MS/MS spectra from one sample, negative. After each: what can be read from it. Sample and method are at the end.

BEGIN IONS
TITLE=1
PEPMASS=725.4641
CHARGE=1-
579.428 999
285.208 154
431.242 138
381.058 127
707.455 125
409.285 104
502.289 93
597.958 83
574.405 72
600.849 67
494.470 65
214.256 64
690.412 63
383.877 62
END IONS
Neutral losses: H2O to 707.455. Formula candidates: C35H71N2O9P2-, score 0.16. Retention time: 6137 s. CE 35.

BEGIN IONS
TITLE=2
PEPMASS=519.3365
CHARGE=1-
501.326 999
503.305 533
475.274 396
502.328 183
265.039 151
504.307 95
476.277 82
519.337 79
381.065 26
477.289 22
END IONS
Neutral losses: H2O to 501.326. Formula candidates: C27H51O7S-, score 0.44. Retention time: 6104 s. CE 35.

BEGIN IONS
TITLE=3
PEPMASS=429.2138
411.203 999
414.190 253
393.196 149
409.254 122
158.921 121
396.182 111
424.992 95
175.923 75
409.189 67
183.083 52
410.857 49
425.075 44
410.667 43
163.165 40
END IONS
Neutral losses: H2O to 411.203. Formula candidates: C22H29N4O5-, score 0.70. If right, neutral C22H30N4O5, [M-H]-. Retention time: 6214 s. CE 35.

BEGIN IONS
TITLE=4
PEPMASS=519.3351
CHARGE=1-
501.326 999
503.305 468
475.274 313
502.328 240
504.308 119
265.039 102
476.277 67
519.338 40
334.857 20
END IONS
Neutral losses: H2O to 501.326. Formula candidates: C27H51O7S-, score 0.37; C29H48N2O4P-, score 0.09. Retention time: 6211 s. CE 35.

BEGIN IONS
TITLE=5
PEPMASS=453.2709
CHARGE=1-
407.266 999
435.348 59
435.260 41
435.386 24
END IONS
Neutral losses: CH2O2 to 407.266. Formula candidates: C21H41O10-, score 0.69; C22H37N4O6-, score 0.28. Retention time: 6063 s. CE 35.

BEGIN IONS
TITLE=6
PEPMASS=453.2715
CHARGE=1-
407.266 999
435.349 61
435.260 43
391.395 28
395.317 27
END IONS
Neutral losses: CH2O2 to 407.266. Formula candidates: C21H41O10-, score 0.58; C22H37N4O6-, score 0.37. Retention time: 6111 s. CE 35.

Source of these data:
Listed for the study as a whole: Petroselinum crispum, blank sample
Acquired on: LTQ-FT (Thermo Fisher Scientific)
Sample metadata: tissue: shoot; treatment: greenhouse grown, 15N labeled; cultivar: Paramount
Dataset: LC-MS analysis of parsley
Repository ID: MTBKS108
